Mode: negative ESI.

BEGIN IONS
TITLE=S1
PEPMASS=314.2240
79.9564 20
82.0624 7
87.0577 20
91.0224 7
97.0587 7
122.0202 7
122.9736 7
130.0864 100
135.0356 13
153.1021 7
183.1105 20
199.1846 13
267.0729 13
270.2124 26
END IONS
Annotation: By mass alone: 87.0577 C3H7N2O-. Formula: undetermined. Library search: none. Retention time: 3.4 min.

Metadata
Organism or sample type: Haliotis discus hannai
Instrument: ABI Sciex 5600 TripleTOF
Acclimation: 30 °C for 62 days
Material: hepatopancreas
Treatment: 31 °C acute heat for 3 hours
Method: negative ion mode, HILIC
Run details: chromatography: HILIC; Acquity UPLC BEH Amide (100 x 2.1mm, 1.7µm); heat exposure: group H exposure to 31°C for 3hours
Project: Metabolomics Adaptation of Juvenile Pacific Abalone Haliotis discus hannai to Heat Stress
